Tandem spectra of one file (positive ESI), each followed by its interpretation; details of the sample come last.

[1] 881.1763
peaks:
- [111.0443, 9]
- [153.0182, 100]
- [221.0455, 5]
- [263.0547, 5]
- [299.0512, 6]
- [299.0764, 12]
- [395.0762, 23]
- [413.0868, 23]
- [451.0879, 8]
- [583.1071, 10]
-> Ion formula probably C41H37O22+. Another ion of the same compound would help confirm this. Retention 325 s.
Peak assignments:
- 111.0443 C6H7O2+
- 221.0455 C11H9O5+
- 299.0764 C13H15O8+
- 395.0762 C21H15O8+
- 413.0868 C21H17O9+
- 451.0879 C20H19O12+

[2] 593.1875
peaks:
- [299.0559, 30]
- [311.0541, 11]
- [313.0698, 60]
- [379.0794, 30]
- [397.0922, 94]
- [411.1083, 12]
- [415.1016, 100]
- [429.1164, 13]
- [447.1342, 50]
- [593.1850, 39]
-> The ion is C28H33O14+. A better scan would help confirm this. Retention 325 s.

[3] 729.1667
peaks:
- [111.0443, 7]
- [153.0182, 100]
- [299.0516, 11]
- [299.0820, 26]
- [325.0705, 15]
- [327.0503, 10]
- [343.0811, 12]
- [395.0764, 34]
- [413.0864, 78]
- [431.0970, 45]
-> Ion C34H33O18+, likely [M+H]+ of C34H32O18; structure open. Retention 326 s.
Peak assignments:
- 111.0443 C6H7O2+
- 325.0705 C18H13O6+
- 327.0503 C17H11O7+
- 343.0811 C18H15O7+
- 395.0764 C21H15O8+
- 413.0864 C21H17O9+
- 431.0970 C21H19O10+

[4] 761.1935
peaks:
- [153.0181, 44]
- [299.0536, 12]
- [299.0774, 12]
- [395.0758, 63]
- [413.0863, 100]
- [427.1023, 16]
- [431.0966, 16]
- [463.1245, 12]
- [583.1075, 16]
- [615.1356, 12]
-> Ion C35H37O19+, likely [M+H]+ of C35H36O19; structure open. Likely class: Flavonoids. Retention 326 s.
Peak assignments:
- 299.0774 C13H15O8+
- 395.0758 C21H15O8+
- 427.1023 C22H19O9+
- 463.1245 C22H23O11+
- 615.1356 C29H27O15+

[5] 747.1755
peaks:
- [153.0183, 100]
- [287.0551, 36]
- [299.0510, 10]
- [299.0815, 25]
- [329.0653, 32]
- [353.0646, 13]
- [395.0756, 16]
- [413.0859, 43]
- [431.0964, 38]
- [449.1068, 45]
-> Ion C34H35O19+, likely [M+H]+ of C34H34O19; structure open. Retention 326 s.

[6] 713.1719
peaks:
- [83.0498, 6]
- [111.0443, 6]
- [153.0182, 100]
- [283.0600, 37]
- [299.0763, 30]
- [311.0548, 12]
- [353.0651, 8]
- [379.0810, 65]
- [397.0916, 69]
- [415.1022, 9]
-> Ion C34H33O17+, likely [M+H]+ of C34H32O17; structure open. Retention 326 s.
Peak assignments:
- 83.0498 C5H7O+
- 111.0443 C6H7O2+
- 283.0600 C16H11O5+
- 299.0763 C13H15O8+
- 311.0548 C17H11O6+
- 379.0810 C21H15O7+
- 397.0916 C21H17O8+
- 415.1022 C21H19O9+

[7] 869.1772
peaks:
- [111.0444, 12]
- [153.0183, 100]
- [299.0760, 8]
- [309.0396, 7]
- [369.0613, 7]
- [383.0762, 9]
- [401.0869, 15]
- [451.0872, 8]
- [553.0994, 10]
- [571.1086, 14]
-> Ion formula probably C40H37O22+. Retention 327 s.
Peak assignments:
- 111.0444 C6H7O2+
- 299.0760 C13H15O8+
- 309.0396 C17H9O6+
- 369.0613 C19H13O8+
- 383.0762 C20H15O8+
- 401.0869 C20H17O9+
- 451.0872 C20H19O12+
- 553.0994 C27H21O13+
- 571.1086 C27H23O14+

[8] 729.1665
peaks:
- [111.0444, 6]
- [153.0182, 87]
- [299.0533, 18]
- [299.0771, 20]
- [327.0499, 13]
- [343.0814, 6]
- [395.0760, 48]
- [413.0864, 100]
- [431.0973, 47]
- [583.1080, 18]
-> Ion C34H33O18+, likely [M+H]+ of C34H32O18; structure open. Retention 327 s.
Peak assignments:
- 111.0444 C6H7O2+
- 299.0771 C13H15O8+
- 327.0499 C17H11O7+
- 343.0814 C18H15O7+
- 395.0760 C21H15O8+
- 413.0864 C21H17O9+
- 431.0973 C21H19O10+
- 583.1080 C28H23O14+

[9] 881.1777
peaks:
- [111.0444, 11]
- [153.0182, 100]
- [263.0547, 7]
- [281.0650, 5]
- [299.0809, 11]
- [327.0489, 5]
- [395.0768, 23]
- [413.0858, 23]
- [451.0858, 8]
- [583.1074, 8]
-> Ion formula probably C41H37O22+. Another ion of the same compound would help confirm this. Retention 327 s.
Peak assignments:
- 111.0444 C6H7O2+
- 395.0768 C21H15O8+

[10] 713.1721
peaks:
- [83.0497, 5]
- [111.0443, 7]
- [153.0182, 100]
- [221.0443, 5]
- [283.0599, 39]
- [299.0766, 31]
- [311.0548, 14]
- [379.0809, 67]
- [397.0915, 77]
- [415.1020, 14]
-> Ion C34H33O17+, likely [M+H]+ of C34H32O17; structure open. Retention 328 s.
Peak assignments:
- 83.0497 C5H7O+
- 111.0443 C6H7O2+
- 221.0443 C11H9O5+
- 283.0599 C16H11O5+
- 299.0766 C13H15O8+
- 311.0548 C17H11O6+
- 379.0809 C21H15O7+
- 397.0915 C21H17O8+

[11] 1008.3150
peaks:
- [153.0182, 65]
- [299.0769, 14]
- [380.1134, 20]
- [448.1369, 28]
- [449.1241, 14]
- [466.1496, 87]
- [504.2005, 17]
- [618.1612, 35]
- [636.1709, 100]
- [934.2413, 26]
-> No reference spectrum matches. No formula scored well. Retention 328 s.

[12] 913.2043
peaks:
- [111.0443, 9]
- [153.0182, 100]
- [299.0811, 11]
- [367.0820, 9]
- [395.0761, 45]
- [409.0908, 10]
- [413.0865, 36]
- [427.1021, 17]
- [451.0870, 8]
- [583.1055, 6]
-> Ion C42H41O23+, likely [M+H]+ of C42H40O23; structure open. Retention 328 s.
Peak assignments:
- 111.0443 C6H7O2+
- 367.0820 C20H15O7+
- 395.0761 C21H15O8+
- 413.0865 C21H17O9+
- 427.1021 C22H19O9+
- 451.0870 C20H19O12+

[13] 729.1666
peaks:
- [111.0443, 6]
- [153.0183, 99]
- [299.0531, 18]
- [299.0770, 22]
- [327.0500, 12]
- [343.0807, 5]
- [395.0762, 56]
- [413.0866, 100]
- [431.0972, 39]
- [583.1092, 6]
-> Ion C34H33O18+, likely [M+H]+ of C34H32O18; structure open. Likely class: Flavonoids. Retention 328 s.
Peak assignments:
- 111.0443 C6H7O2+
- 299.0770 C13H15O8+
- 327.0500 C17H11O7+
- 395.0762 C21H15O8+
- 413.0866 C21H17O9+
- 431.0972 C21H19O10+
- 583.1092 C28H23O14+

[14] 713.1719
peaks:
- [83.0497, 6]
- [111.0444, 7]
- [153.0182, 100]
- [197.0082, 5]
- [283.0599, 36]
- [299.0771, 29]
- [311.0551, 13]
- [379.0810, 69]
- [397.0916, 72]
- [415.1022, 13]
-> Ion C34H33O17+, likely [M+H]+ of C34H32O17; structure open. Likely class: Flavonoids. Retention 329 s.
Peak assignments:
- 83.0497 C5H7O+
- 111.0444 C6H7O2+
- 197.0082 C8H5O6+
- 283.0599 C16H11O5+
- 299.0771 C13H15O8+
- 311.0551 C17H11O6+
- 379.0810 C21H15O7+
- 397.0916 C21H17O8+
- 415.1022 C21H19O9+

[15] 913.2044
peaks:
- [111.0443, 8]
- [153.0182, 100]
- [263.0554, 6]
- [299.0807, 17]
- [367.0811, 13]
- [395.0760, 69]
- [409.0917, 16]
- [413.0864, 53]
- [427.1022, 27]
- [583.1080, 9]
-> Ion C42H41O23+, likely [M+H]+ of C42H40O23; structure open. Retention 329 s.
Peak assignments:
- 111.0443 C6H7O2+
- 263.0554 C13H11O6+
- 367.0811 C20H15O7+
- 395.0760 C21H15O8+
- 409.0917 C22H17O8+
- 413.0864 C21H17O9+
- 427.1022 C22H19O9+
- 583.1080 C28H23O14+

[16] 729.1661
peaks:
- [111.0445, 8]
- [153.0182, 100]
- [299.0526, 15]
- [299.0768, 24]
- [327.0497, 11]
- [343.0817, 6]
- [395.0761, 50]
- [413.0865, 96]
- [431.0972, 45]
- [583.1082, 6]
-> Ion C34H33O18+, likely [M+H]+ of C34H32O18; structure open. Retention 330 s.
Peak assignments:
- 111.0445 C6H7O2+
- 299.0768 C13H15O8+
- 327.0497 C17H11O7+
- 343.0817 C18H15O7+
- 395.0761 C21H15O8+
- 413.0865 C21H17O9+
- 431.0972 C21H19O10+
- 583.1082 C28H23O14+

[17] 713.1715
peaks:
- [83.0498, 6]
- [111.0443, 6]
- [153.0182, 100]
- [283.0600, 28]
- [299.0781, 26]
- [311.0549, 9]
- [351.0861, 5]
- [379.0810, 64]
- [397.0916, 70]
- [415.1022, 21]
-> Ion C34H33O17+, likely [M+H]+ of C34H32O17; structure open. Retention 330 s.
Peak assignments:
- 83.0498 C5H7O+
- 111.0443 C6H7O2+
- 283.0600 C16H11O5+
- 299.0781 C13H15O8+
- 311.0549 C17H11O6+
- 351.0861 C20H15O6+
- 379.0810 C21H15O7+
- 397.0916 C21H17O8+
- 415.1022 C21H19O9+

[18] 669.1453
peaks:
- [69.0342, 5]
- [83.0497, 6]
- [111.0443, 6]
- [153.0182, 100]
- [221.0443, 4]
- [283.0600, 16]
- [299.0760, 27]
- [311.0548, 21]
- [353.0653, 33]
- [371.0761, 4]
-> Ion formula probably C32H29O16+. Retention 330 s.
Peak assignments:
- 69.0342 C4H5O+
- 83.0497 C5H7O+
- 111.0443 C6H7O2+
- 221.0443 C11H9O5+
- 283.0600 C16H11O5+
- 299.0760 C13H15O8+
- 311.0548 C17H11O6+
- 353.0653 C19H13O7+
- 371.0761 C19H15O8+

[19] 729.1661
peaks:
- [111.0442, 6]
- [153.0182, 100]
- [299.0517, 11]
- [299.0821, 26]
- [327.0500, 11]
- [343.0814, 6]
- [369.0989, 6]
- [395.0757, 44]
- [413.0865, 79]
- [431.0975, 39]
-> Ion C34H33O18+, likely [M+H]+ of C34H32O18; structure open. Likely class: Flavonoids. Retention 331 s.
Peak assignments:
- 111.0442 C6H7O2+
- 327.0500 C17H11O7+
- 343.0814 C18H15O7+
- 369.0989 C20H17O7+
- 413.0865 C21H17O9+
- 431.0975 C21H19O10+

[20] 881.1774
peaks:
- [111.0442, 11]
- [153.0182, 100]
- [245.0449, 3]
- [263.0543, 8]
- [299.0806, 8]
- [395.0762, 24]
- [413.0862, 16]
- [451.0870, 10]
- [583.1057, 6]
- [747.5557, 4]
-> Ion formula probably C41H37O22+. Another ion of the same compound would help confirm this. Retention 331 s.
Peak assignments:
- 111.0442 C6H7O2+
- 395.0762 C21H15O8+
- 451.0870 C20H19O12+

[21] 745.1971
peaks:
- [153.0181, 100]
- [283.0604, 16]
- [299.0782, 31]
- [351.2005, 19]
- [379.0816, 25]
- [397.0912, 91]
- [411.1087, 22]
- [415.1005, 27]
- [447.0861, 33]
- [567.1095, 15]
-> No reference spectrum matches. No formula scored well. Retention 331 s.

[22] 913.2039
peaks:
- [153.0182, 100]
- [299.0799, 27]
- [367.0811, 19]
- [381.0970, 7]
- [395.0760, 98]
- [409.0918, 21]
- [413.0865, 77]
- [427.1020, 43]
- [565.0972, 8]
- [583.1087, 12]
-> Ion C42H41O23+, likely [M+H]+ of C42H40O23; structure open. Retention 331 s.
Peak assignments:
- 367.0811 C20H15O7+
- 381.0970 C21H17O7+
- 395.0760 C21H15O8+
- 409.0918 C22H17O8+
- 413.0865 C21H17O9+
- 427.1020 C22H19O9+
- 565.0972 C28H21O13+
- 583.1087 C28H23O14+

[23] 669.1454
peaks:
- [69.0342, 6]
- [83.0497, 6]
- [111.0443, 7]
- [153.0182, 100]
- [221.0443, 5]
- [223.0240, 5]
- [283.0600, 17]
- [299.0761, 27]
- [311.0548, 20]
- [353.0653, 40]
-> Ion formula probably C32H29O16+. Retention 332 s.
Peak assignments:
- 69.0342 C4H5O+
- 83.0497 C5H7O+
- 111.0443 C6H7O2+
- 221.0443 C11H9O5+
- 223.0240 C10H7O6+
- 283.0600 C16H11O5+
- 299.0761 C13H15O8+
- 311.0548 C17H11O6+
- 353.0653 C19H13O7+

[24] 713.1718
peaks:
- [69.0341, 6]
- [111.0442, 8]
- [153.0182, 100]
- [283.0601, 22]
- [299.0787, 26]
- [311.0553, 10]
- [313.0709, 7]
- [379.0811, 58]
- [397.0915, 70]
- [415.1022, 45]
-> Ion C34H33O17+, likely [M+H]+ of C34H32O17; structure open. Likely class: Flavonoids. Retention 332 s.
Peak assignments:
- 69.0341 C4H5O+
- 111.0442 C6H7O2+
- 283.0601 C16H11O5+
- 311.0553 C17H11O6+
- 313.0709 C17H13O6+
- 379.0811 C21H15O7+
- 397.0915 C21H17O8+
- 415.1022 C21H19O9+

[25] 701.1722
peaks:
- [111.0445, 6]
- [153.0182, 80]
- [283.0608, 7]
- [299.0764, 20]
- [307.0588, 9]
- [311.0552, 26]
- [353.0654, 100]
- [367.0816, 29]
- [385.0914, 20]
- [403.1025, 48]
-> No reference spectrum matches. No formula scored well. Small ions: 111.0445 C6H7O2+. Retention 332 s.

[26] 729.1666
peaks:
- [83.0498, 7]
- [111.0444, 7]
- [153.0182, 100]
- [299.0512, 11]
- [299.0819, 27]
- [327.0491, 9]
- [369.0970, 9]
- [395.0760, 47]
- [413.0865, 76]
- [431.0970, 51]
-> Ion C34H33O18+, likely [M+H]+ of C34H32O18; structure open. Likely class: Flavonoids. Retention 332 s.
Peak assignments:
- 83.0498 C5H7O+
- 111.0444 C6H7O2+
- 369.0970 C20H17O7+
- 395.0760 C21H15O8+
- 413.0865 C21H17O9+
- 431.0970 C21H19O10+

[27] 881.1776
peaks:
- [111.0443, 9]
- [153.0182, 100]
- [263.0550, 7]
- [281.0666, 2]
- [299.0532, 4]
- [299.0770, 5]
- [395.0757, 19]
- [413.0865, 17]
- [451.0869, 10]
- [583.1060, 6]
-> Ion formula probably C41H37O22+. Another ion of the same compound would help confirm this. Retention 332 s.
Peak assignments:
- 111.0443 C6H7O2+
- 263.0550 C13H11O6+
- 299.0770 C13H15O8+
- 413.0865 C21H17O9+
- 451.0869 C20H19O12+

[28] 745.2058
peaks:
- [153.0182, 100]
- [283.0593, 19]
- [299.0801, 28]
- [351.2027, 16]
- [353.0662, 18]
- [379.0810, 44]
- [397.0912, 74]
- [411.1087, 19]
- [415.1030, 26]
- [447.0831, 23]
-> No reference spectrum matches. No formula scored well. Retention 332 s.

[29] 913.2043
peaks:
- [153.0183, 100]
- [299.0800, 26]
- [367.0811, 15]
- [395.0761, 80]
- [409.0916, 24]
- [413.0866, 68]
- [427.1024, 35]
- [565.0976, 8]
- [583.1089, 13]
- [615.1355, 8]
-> Ion C42H41O23+, likely [M+H]+ of C42H40O23; structure open. Retention 333 s.
Peak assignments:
- 367.0811 C20H15O7+
- 395.0761 C21H15O8+
- 409.0916 C22H17O8+
- 413.0866 C21H17O9+
- 427.1024 C22H19O9+
- 565.0976 C28H21O13+
- 583.1089 C28H23O14+
- 615.1355 C29H27O15+

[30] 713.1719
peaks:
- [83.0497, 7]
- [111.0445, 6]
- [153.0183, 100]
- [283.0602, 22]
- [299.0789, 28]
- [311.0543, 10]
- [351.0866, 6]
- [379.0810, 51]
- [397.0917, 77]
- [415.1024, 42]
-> Ion C34H33O17+, likely [M+H]+ of C34H32O17; structure open. Likely class: Flavonoids. Retention 333 s.
Peak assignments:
- 83.0497 C5H7O+
- 111.0445 C6H7O2+
- 283.0602 C16H11O5+
- 351.0866 C20H15O6+
- 379.0810 C21H15O7+
- 397.0917 C21H17O8+
- 415.1024 C21H19O9+

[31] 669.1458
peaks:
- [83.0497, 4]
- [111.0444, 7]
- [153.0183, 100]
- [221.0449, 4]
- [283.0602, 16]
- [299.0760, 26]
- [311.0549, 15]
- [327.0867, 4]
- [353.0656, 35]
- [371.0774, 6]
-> Ion formula probably C32H29O16+. Retention 333 s.
Peak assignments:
- 83.0497 C5H7O+
- 111.0444 C6H7O2+
- 221.0449 C11H9O5+
- 283.0602 C16H11O5+
- 299.0760 C13H15O8+
- 311.0549 C17H11O6+
- 327.0867 C18H15O6+
- 353.0656 C19H13O7+
- 371.0774 C19H15O8+

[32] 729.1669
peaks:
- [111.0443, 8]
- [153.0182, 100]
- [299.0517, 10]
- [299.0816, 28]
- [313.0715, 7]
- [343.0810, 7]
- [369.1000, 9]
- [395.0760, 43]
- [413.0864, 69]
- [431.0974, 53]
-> Ion C34H33O18+, likely [M+H]+ of C34H32O18; structure open. Likely class: Flavonoids. Retention 333 s.
Peak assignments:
- 111.0443 C6H7O2+
- 313.0715 C17H13O6+
- 343.0810 C18H15O7+
- 395.0760 C21H15O8+
- 413.0864 C21H17O9+
- 431.0974 C21H19O10+

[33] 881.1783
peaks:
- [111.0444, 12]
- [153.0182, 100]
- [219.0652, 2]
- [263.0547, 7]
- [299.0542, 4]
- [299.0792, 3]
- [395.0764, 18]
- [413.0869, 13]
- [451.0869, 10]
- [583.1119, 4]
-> Ion formula probably C39H38NaO22+. Another ion of the same compound would help confirm this. Retention 334 s.
Peak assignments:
- 111.0444 C6H7O2+
- 263.0547 C11H12NaO6+
- 299.0542 C14H12NaO6+

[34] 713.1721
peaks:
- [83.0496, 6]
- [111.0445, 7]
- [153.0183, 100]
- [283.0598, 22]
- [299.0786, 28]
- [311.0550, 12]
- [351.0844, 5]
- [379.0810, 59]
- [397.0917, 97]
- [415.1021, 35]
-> Ion C34H33O17+, likely [M+H]+ of C34H32O17; structure open. Likely class: Flavonoids. Retention 334 s.
Peak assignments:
- 83.0496 C5H7O+
- 111.0445 C6H7O2+
- 311.0550 C17H11O6+
- 379.0810 C21H15O7+
- 397.0917 C21H17O8+
- 415.1021 C21H19O9+

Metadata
Organism: Mimosa
Acquired on: Orbitrap Fusion
Study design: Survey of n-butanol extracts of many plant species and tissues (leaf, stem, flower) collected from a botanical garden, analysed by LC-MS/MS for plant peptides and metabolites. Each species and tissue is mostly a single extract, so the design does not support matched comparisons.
Setting: botanical garden, adult live plants
Title: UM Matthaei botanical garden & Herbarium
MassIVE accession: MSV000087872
